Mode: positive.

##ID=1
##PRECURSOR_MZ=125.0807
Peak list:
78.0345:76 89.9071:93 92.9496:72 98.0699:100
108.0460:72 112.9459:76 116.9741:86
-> Tentative composition C5H9N4+. A better scan would help confirm this. RT = 10.1 min

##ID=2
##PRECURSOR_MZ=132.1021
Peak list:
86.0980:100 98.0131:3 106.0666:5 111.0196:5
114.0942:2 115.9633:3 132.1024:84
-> [M+H]+ of C6H13NO2; a weak lead is Leucine, CC(C)CC(N)C(=O)O or something close to it. Likely class: Carboxylic acids and derivatives. Estimated probability 0.63. RT = 10.1 min.
Ranked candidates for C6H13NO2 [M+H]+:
- 0.63 Leucine, CC(C)CC(N)C(=O)O
- 0.06 Isoleucine, CCC(C)C(N)C(=O)O
- 0.31 none of these
Peaks:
- 86.0980: C5H12N+ (loss of CH2O2)
- 132.1024: precursor

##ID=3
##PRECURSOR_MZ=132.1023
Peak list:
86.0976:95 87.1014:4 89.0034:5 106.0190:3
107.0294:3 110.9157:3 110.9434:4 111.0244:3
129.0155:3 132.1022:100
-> Ion C6H14NO2+, likely [M+H]+ of C6H13NO2; structure open. Likely class: Carboxylic acids and derivatives. A better scan would help confirm this. Estimated probability 0.92. RT = 10.1 min.
Ranked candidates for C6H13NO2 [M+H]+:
- 0.09 2-(propylamino)propanoic acid, CCCNC(C)C(=O)O
- 0.08 Leucine, CC(C)CC(N)C(=O)O
- 0.83 none of these
Peaks:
- 86.0976: C5H12N+ (loss of CH2O2)
- 132.1022: precursor

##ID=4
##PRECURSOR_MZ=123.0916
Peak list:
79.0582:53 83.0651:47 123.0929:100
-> Tentative composition C7H11N2+. A better scan would help confirm this. RT = 10.1 min

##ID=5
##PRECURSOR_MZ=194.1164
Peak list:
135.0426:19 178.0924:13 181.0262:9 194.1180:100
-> Tentative composition C11H16NO2+. A better scan would help confirm this. RT = 10.1 min

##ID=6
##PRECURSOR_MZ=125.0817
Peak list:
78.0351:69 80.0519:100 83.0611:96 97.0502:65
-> Ion C5H9N4+, likely [M+H]+ of C5H8N4; structure open. RT = 10.1 min

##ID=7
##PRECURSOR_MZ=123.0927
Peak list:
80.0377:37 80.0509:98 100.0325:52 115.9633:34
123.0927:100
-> Tentative composition C7H11N2+. A better scan would help confirm this. Estimated probability 0.69. RT = 10.0 min.
Peaks:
- 80.0509: C5H6N+ (loss of C2H5N)
- 123.0927: precursor

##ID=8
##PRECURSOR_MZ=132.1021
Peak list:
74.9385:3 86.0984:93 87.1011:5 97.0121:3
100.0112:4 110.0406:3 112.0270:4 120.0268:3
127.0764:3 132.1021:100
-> Ion formula C6H14NO2+; adduct and structure open. A better scan would help confirm this. RT = 10.1 min

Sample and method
MS platform: maXis
Method: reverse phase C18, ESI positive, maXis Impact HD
Run type: blank
Title: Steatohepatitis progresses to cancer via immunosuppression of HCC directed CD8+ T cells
